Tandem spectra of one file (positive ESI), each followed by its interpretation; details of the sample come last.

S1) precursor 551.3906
BIG PEAKS	211.0942 [C9H16NaO4+] / 551.3915 [C30H56NaO7+ precursor]
MID-SIZE PEAKS	341.3050 [C21H41O3+]
SMALL PEAKS	57.0704 [C4H9+] / 71.0858 [C5H11+] / 81.0701 [C6H9+] / 83.0857 [C6H11+] / 85.1013 [C6H13+] / 89.0598 / 95.0855 [C7H11+] / 97.1011 [C7H13+] / 212.0971 / 267.1198 [C12H20NaO5+] / 342.3091
Assignment: Ion formula probably C30H56NaO7+. Eluted at 5.6 min.

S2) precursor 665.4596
BIG PEAKS	59.0495 [C3H7O+] / 89.0597 / 665.4608 [C36H66NaO9+ precursor]
MID-SIZE PEAKS	57.0704 [C4H9+] / 71.0858 [C5H11+] / 81.0700 [C6H9+] / 87.0441 [C4H7O2+] / 95.0856 [C7H11+] / 97.1014 [C7H13+] / 125.0961 [C8H13O+] / 133.0858 / 211.0934 [C9H16NaO4+] / 227.1277 [C12H19O4+] / 409.2193 [C20H34NaO7+]
Assignment: Ion formula probably C36H66NaO9+. Eluted at 5.6 min.

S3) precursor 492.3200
BIG PEAKS	251.0467 [C12H12O4P+] / 307.1088 [C16H20O4P+] / 363.1722 [C20H28O4P+] / 419.2349 [C24H36O4P+]
MID-SIZE PEAKS	57.0704 [C4H9+] / 149.0597 / 163.0756 / 169.1224 / 308.1129 / 364.1757 / 420.2377 / 475.2975 [C28H44O4P+]
SMALL PEAKS	81.0702 [C6H9+] / 105.0335 [C7H5O+]
Assignment: [M+NH4]+ of C28H43O4P; best candidate, uncertain: bis(2,4-ditert-butylphenyl) hydrogen phosphate, CC(C)(C)c1ccc(OP(=O)(O)Oc2ccc(C(C)(C)C)cc2C(C)(C)C)c(C(C)(C)C)c1. Class: Organic phosphoric acids and derivatives. Confidence 0.61. Eluted at 5.5 min.
Candidates for C28H43O4P [M+NH4]+, with the chance of each: bis(2,4-ditert-butylphenyl) hydrogen phosphate, CC(C)(C)c1ccc(OP(=O)(O)Oc2ccc(C(C)(C)C)cc2C(C)(C)C)c(C(C)(C)C)c1 0.61; bis(2,6-ditert-butylphenyl) hydrogen phosphate, CC(C)(C)c1cccc(C(C)(C)C)c1OP(=O)(O)Oc1c(C(C)(C)C)cccc1C(C)(C)C 0.04; bis(3,5-ditert-butylphenyl) hydrogen phosphate, CC(C)(C)c1cc(OP(=O)(O)Oc2cc(C(C)(C)C)cc(C(C)(C)C)c2)cc(C(C)(C)C)c1 0.03; none of these 0.32

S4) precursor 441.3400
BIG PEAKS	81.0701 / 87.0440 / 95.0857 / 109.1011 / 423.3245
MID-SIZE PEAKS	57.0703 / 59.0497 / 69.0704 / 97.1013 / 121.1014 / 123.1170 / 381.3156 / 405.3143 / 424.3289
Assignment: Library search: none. Formula: undetermined. Low-mass fragments fit 123.1170 C9H15+, 121.1014 C9H13+, 109.1011 C8H13+, 97.1013 C7H13+, 95.0857 C7H11+, 87.0440 C4H7O2+, 81.0701 C6H9+, 69.0704 C5H9+, 59.0497 C3H7O+, 57.0703 C4H9+. Eluted at 5.5 min.

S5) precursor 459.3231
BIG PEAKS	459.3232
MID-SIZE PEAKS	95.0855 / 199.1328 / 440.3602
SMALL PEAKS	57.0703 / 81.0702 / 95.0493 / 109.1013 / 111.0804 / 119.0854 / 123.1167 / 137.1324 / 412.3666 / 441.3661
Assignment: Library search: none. Formula: undetermined. Low-mass fragments fit 137.1324 C10H17+, 123.1167 C9H15+, 119.0854 C9H11+, 109.1013 C8H13+, 95.0855 C7H11+, 81.0702 C6H9+, 57.0703 C4H9+. Eluted at 5.6 min.

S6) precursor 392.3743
BIG PEAKS	57.0704 [C4H9+] / 71.0859 [C5H11+] / 89.0598 / 149.0234 / 151.0966 [C6H15O4+]
MID-SIZE PEAKS	73.0288 [C3H5O2+] / 81.0704 [C6H9+] / 83.0857 [C6H11+] / 85.1014 [C6H13+] / 95.0856 [C7H11+] / 133.0860 / 150.0269 / 167.0341 / 375.3487 [C22H47O4+]
Assignment: Ion formula C22H50NO4+; adduct and structure open. Confidence 0.97. Eluted at 5.6 min.

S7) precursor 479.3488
BIG PEAKS	311.2939 [C20H39O2+] / 479.3476 [C30H48NaO3+ precursor]
MID-SIZE PEAKS	57.0703 [C4H9+] / 81.0701 [C6H9+] / 89.0600 / 95.0856 [C7H11+] / 109.1011 [C8H13+] / 129.0912 [C7H13O2+] / 312.2967 / 427.3567
SMALL PEAKS	69.0703 [C5H9+] / 71.0858 [C5H11+] / 83.0856 [C6H11+] / 439.3174 [C27H44NaO3+]
Assignment: C30H48NaO3+; most likely C30H48O3 as [M+Na]+. No structure assigned. This scan alone may not settle the call. Confidence 0.88. Eluted at 5.6 min.
Candidates for C30H48O3 [M+Na]+, with the chance of each: Testosterone undecanoate, CCCCCCCCCCC(=O)OC1CCC2C3CCC4=CC(=O)CCC4(C)C3CCC12C 0.34; Nandrolone laurate, CCCCCCCCCCCC(=O)OC1CCC2C3CCC4=CC(=O)CCC4C3CCC12C 0.18; CC(=CCC(=O)C1=C(C)C(=O)C(C)=C(C)C1=O)CCCC(C)CCCC(C)CCCC(C)C 0.06; CC(C)CCCC(C)C1CCC2C3CCC4CC5(CCC4(C)C3CCC12C)CC(=O)OC5=O 0.03; none of these 0.39

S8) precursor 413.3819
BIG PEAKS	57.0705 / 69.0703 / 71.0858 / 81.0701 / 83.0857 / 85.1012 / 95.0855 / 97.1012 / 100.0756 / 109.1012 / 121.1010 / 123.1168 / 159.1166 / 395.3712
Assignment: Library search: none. Formula: undetermined. Neutral losses: H2O to 395.3712. Low-mass fragments fit 159.1166 C12H15+, 123.1168 C9H15+, 121.1010 C9H13+, 109.1012 C8H13+, 97.1012 C7H13+, 95.0855 C7H11+, 85.1012 C6H13+, 83.0857 C6H11+, 81.0701 C6H9+, 71.0858 C5H11+, 69.0703 C5H9+, 57.0705 C4H9+. Eluted at 5.5 min.

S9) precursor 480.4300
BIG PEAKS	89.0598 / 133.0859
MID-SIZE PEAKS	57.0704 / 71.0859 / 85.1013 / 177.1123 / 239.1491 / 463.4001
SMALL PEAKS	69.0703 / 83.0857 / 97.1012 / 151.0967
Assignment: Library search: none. Formula: undetermined. Low-mass fragments fit 97.1012 C7H13+, 89.0598 C4H9O2+, 85.1013 C6H13+, 83.0857 C6H11+, 71.0859 C5H11+, 69.0703 C5H9+, 57.0704 C4H9+. Eluted at 5.5 min.

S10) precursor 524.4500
BIG PEAKS	57.0704 [C4H9+] / 71.0859 [C5H11+] / 89.0598 / 133.0860
MID-SIZE PEAKS	57.0340 [C3H5O+] / 59.0496 [C3H7O+] / 81.0700 [C6H9+] / 85.1012 [C6H13+] / 97.1012 [C7H13+] / 101.0710 / 173.0786 / 177.1122 / 283.1757 [C12H27O7+] / 483.3456
Assignment: C28H62NO7+; most likely C28H58O7 as [M+NH4]+. No structure assigned. Confidence 0.77. Eluted at 5.5 min.
Candidates for C28H58O7 [M+NH4]+, with the chance of each: CCCCCCCCCCCCCCCCOCCOCCOCCOCCOCCOCCO 0.20; CCCCCCCCCCCCCCCCOCC(COCCOCCOCCOCCO)OC (in silico) 0.04; none of these 0.76

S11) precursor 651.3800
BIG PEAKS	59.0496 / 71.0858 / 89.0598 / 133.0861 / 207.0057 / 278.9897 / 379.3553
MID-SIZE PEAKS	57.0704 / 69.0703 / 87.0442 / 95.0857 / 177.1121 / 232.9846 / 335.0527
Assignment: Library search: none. Formula: undetermined. Low-mass fragments fit 95.0857 C7H11+, 89.0598 C4H9O2+, 87.0442 C4H7O2+, 71.0858 C5H11+, 69.0703 C5H9+, 59.0496 C3H7O+, 57.0704 C4H9+. Eluted at 5.5 min.

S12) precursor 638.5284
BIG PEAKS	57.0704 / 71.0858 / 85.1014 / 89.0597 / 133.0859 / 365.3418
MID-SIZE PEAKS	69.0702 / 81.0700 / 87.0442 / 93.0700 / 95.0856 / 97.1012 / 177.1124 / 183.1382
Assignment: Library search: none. Formula: undetermined. Low-mass fragments fit 97.1012 C7H13+, 95.0856 C7H11+, 93.0700 C7H9+, 89.0597 C4H9O2+, 87.0442 C4H7O2+, 85.1014 C6H13+, 81.0700 C6H9+, 71.0858 C5H11+, 69.0702 C5H9+, 57.0704 C4H9+. Eluted at 5.5 min.

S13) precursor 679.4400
BIG PEAKS	57.0703 [C4H9+] / 59.0497 [C3H7O+] / 71.0859 [C5H11+] / 89.0598 / 133.0859 / 679.4387 [C36H64NaO10+ precursor]
MID-SIZE PEAKS	81.0701 [C6H9+] / 83.0858 [C6H11+] / 85.1013 [C6H13+] / 87.0442 [C4H7O2+] / 95.0857 [C7H11+] / 97.1014 [C7H13+] / 114.0916 / 211.0944 [C9H16NaO4+]
Assignment: Ion formula probably C36H64NaO10+. Eluted at 5.5 min.

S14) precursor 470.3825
BIG PEAKS	81.0700 [C6H9+] / 95.0855 [C7H11+] / 109.1012 [C8H13+] / 119.0855 [C9H11+] / 133.1012 [C10H13+] / 137.0961 [C9H13O+] / 141.0547 [C7H9O3+] / 179.1066 [C11H15O2+] / 197.1172 [C11H17O3+]
MID-SIZE PEAKS	57.0703 [C4H9+] / 83.0857 [C6H11+] / 97.1012 [C7H13+] / 107.0855 [C8H11+] / 435.3830
Assignment: Ion formula probably C27H52NO5+. This ion alone may not settle the call. Confidence 0.74. Eluted at 5.6 min.

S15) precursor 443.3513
BIG PEAKS	425.3416 [C29H45O2+] / 426.3448
MID-SIZE PEAKS	81.0700 [C6H9+] / 95.0856 [C7H11+] / 153.0911 [C9H13O2+] / 339.2689 [C24H35O+] / 383.3307 [C27H43O+]
SMALL PEAKS	69.0703 [C5H9+] / 97.1013 [C7H13+] / 109.1011 [C8H13+] / 137.1324 [C10H17+] / 340.2758 / 384.3344 / 443.3484 [C29H47O3+ precursor]
Assignment: C29H47O3+; most likely C29H46O3 as [M+H]+. No structure assigned. Confidence 0.82. Eluted at 5.5 min.
Candidates for C29H46O3 [M+H]+, with the chance of each: 7-Oxocholesteryl acetate, CC(=O)OC1CCC2(C)C(=CC(=O)C3C2CCC2(C)C(C(C)CCCC(C)C)CCC32)C1 0.24; CC(=O)C1(O)CCC2(C)C(=CC(=O)C3C2CCC2(C)C(C(C)CCCC(C)C)CCC32)C1 0.04; none of these 0.72

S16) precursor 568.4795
BIG PEAKS	89.0598 / 133.0860
MID-SIZE PEAKS	57.0340 [C3H5O+] / 57.0704 [C4H9+] / 59.0496 [C3H7O+] / 71.0859 [C5H11+] / 85.1013 [C6H13+] / 97.1012 [C7H13+] / 177.1122
SMALL PEAKS	69.0703 [C5H9+] / 73.0651 [C4H9O+] / 83.0857 [C6H11+] / 87.0443 [C4H7O2+] / 117.0911 [C6H13O2+]
Assignment: [M+NH4]+ of C30H62O8; a weak lead is CCCCCCCCCCCCCCCCOCCOCCOCCOCCOCCOCCOCCO or something close to it. Class: Organooxygen compounds. Confidence 0.64. Eluted at 5.5 min.
Candidates for C30H62O8 [M+NH4]+, with the chance of each: CCCCCCCCCCCCCCCCOCCOCCOCCOCCOCCOCCOCCO 0.64; none of these 0.36

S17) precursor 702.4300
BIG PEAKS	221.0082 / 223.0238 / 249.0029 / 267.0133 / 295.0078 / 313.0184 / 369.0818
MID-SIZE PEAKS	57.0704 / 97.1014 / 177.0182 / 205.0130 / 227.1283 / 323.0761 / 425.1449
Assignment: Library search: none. Formula: undetermined. Low-mass fragments fit 97.1014 C7H13+, 57.0704 C4H9+. Eluted at 5.6 min.

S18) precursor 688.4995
BIG PEAKS	97.1012 [C7H13+] / 125.0961 [C8H13O+] / 189.1122 [C9H17O4+] / 227.1279 [C12H19O4+] / 397.2224
MID-SIZE PEAKS	55.0547 [C4H7+] / 57.0704 [C4H9+] / 81.0701 [C6H9+] / 83.0857 [C6H11+] / 107.0855 [C8H11+] / 171.1016 [C9H15O3+] / 228.1313 / 415.2328 [C21H35O8+] / 483.3682 [C28H51O6+]
Assignment: Ion formula probably C37H70NO10+. Eluted at 5.5 min.

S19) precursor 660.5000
BIG PEAKS	57.0703 [C4H9+] / 59.0496 [C3H7O+] / 71.0858 [C5H11+] / 83.0857 [C6H11+] / 89.0599 / 95.0856 [C7H11+] / 97.1012 [C7H13+] / 107.0855 [C8H11+] / 125.0962 [C8H13O+] / 133.0859 / 189.1120 [C9H17O4+] / 227.1279 [C12H19O4+] / 313.2732 [C19H37O3+] / 369.2275
Assignment: Ion formula probably C36H70NO9+. Eluted at 5.6 min.

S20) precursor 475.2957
BIG PEAKS	251.0466 [C12H12O4P+] / 307.1088 [C16H20O4P+] / 363.1722 [C20H28O4P+]
MID-SIZE PEAKS	57.0704 [C4H9+] / 252.0499 / 308.1121 / 364.1758 / 419.2348 [C24H36O4P+]
SMALL PEAKS	89.0597 / 233.1152 / 420.2394
Assignment: C28H44O4P+; most likely C28H43O4P as [M+H]+. No structure assigned. Class: Organic phosphoric acids and derivatives. Confidence 0.89. Eluted at 5.5 min.
Candidates for C28H43O4P [M+H]+, with the chance of each: bis(2,4-ditert-butylphenyl) hydrogen phosphate, CC(C)(C)c1ccc(OP(=O)(O)Oc2ccc(C(C)(C)C)cc2C(C)(C)C)c(C(C)(C)C)c1 0.30; bis(2,6-ditert-butylphenyl) hydrogen phosphate, CC(C)(C)c1cccc(C(C)(C)C)c1OP(=O)(O)Oc1c(C(C)(C)C)cccc1C(C)(C)C 0.07; CC(C)(C)CC(C)(C)c1ccc(OP(=O)(O)Oc2ccc(C(C)(C)CC(C)(C)C)cc2)cc1 0.04; bis(3,5-ditert-butylphenyl) hydrogen phosphate, CC(C)(C)c1cc(OP(=O)(O)Oc2cc(C(C)(C)C)cc(C(C)(C)C)c2)cc(C(C)(C)C)c1 0.03; none of these 0.56

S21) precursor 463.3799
BIG PEAKS	57.0704 [C4H9+] / 69.0702 [C5H9+] / 71.0859 [C5H11+] / 81.0700 [C6H9+] / 85.1013 [C6H13+] / 95.0856 [C7H11+] / 107.0856 [C8H11+] / 109.1012 [C8H13+] / 121.1011 [C9H13+] / 147.1171 [C11H15+] / 157.1224 [C9H17O2+] / 297.2783 [C19H37O2+] / 427.3564 [C29H47O2+] / 445.3672 [C29H49O3+]
Assignment: C29H51O4+; most likely C29H50O4 as [M+H]+. No structure assigned. This scan alone may not settle the call. Confidence 0.82. Eluted at 5.5 min.
Candidates for C29H50O4 [M+H]+, with the chance of each: CCC(CCC(C)C1CCC2C3COC(=O)C4CC(O)C(O)CC4(C)C3CCC12C)C(C)C 0.17; 5alpha,6beta-dihydroxycholestan-3beta-yl acetate, CC(=O)OC1CCC2(C)C3CCC4(C)C(C(C)CCCC(C)C)CCC4C3CC(O)C2(O)C1 0.11; CC(=O)C12OC(C)(CCCC(C)CCCC(C)CCCC(C)C)CCC1(O)C(=O)C(C)=C2C 0.04; COC(=O)CC1CCC2C(CCC3(C)C(C(C)CCCC(C)C)CCC23)C1(C)CC(=O)OC 0.04; CC(=O)OC1CC2C3CCC(C(C)CCCC(C)C)C3(C)CCC2C2(C)CCC(O)CC12O 0.03; none of these 0.61

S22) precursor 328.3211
BIG PEAKS	69.0703 [C5H9+] / 73.0287 [C3H5O2+] / 83.0857 [C6H11+] / 89.0598 / 90.9766 / 95.0856 [C7H11+] / 97.1015 [C7H13+] / 133.0861 / 283.1755 / 328.3213 [C20H42NO2+ precursor]
MID-SIZE PEAKS	55.0548 [C4H7+] / 57.0705 [C4H9+] / 71.0858 [C5H11+] / 85.1013 [C6H13+]
Assignment: C20H42NO2+; most likely C20H41NO2 as [M+H]+. No structure assigned. Confidence 0.76. Eluted at 5.5 min.

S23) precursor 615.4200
BIG PEAKS	57.0704 [C4H9+] / 89.0598 / 95.0855 [C7H11+] / 615.4224 [C35H60NaO7+ precursor]
MID-SIZE PEAKS	69.0703 [C5H9+] / 71.0859 [C5H11+] / 81.0700 [C6H9+] / 83.0857 [C6H11+] / 85.1015 [C6H13+] / 87.0442 [C4H7O2+] / 97.1013 [C7H13+] / 109.1012 [C8H13+] / 133.0861 / 299.2572 [C18H35O3+]
Assignment: Ion formula probably C35H60NaO7+. This scan alone may not settle the call. Confidence 0.68. Eluted at 5.4 min.

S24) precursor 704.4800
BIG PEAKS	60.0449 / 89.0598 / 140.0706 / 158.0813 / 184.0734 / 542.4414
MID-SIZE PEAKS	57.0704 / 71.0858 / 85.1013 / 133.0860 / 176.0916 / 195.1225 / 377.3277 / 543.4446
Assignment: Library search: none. Formula: undetermined. Low-mass fragments fit 89.0598 C4H9O2+, 85.1013 C6H13+, 71.0858 C5H11+, 60.0449 C2H6NO+, 57.0704 C4H9+. Eluted at 5.5 min.

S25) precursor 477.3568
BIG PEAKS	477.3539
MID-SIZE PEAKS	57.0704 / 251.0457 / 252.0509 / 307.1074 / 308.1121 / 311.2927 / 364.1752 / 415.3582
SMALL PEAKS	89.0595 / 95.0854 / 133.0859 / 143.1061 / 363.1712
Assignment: Ion formula probably C27H50NaO5+. This scan alone may not settle the call. Eluted at 5.6 min.

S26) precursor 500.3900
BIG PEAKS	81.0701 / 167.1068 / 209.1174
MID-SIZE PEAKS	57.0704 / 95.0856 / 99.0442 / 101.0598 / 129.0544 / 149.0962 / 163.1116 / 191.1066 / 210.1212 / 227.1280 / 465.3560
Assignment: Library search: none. Formula: undetermined. Low-mass fragments fit 95.0856 C7H11+, 81.0701 C6H9+, 57.0704 C4H9+. Eluted at 5.5 min.

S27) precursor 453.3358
BIG PEAKS	453.3353 [C30H45O3+ precursor]
MID-SIZE PEAKS	57.0704 [C4H9+] / 71.0859 [C5H11+] / 81.0702 [C6H9+] / 89.0598 / 93.0699 [C7H9+] / 95.0856 [C7H11+] / 109.1011 [C8H13+] / 121.1009 [C9H13+] / 435.3250 [C30H43O2+]
SMALL PEAKS	69.0702 [C5H9+] / 83.0856 [C6H11+] / 135.1163 [C10H15+] / 149.0594 [C9H9O2+]
Assignment: Ion formula C30H45O3+; adduct and structure open. This scan alone may not settle the call. Confidence 0.98. Eluted at 5.5 min.

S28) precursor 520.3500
BIG PEAKS	57.0704 [C4H9+] / 59.0496 [C3H7O+] / 89.0598 / 251.0468 [C12H12O4P+] / 307.1083 [C16H20O4P+] / 363.1721 [C20H28O4P+] / 419.2360 [C24H36O4P+]
MID-SIZE PEAKS	71.0857 [C5H11+] / 87.0441 / 95.0854 [C7H11+] / 133.0856 / 171.1378 / 209.1144 / 364.1749
Assignment: C30H51NO4P+; most likely C30H47O4P as [M+NH4]+. No structure assigned. Confidence 0.73. Eluted at 5.6 min.
Candidates for C30H47O4P [M+NH4]+, with the chance of each: bis(2,4-ditert-butylphenyl) ethyl phosphate, CCOP(=O)(Oc1ccc(C(C)(C)C)cc1C(C)(C)C)Oc1ccc(C(C)(C)C)cc1C(C)(C)C 0.45; none of these 0.55

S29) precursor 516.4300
BIG PEAKS	57.0704 [C4H9+] / 81.0701 [C6H9+] / 95.0854 [C7H11+] / 123.1167 [C9H15+] / 243.1593 [C13H23O4+] / 251.0469 / 307.1093 / 313.2730 [C19H37O3+] / 363.1720 / 419.2356 / 481.3879 [C29H53O5+]
MID-SIZE PEAKS	83.0857 [C6H11+] / 187.1328 [C10H19O3+] / 209.1169 [C12H17O3+]
Assignment: Ion formula C29H58NO6+; adduct and structure open. Class: Glycerolipids. Confidence 0.97. Eluted at 5.6 min.

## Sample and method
Organism: Homo sapiens
Acquired on: Q Exactive
Run details: method: C18 reverse phase, positive ESI, Q Exactive; time: day 2; material: feces; extract: ethanol-water (9:1)
Repository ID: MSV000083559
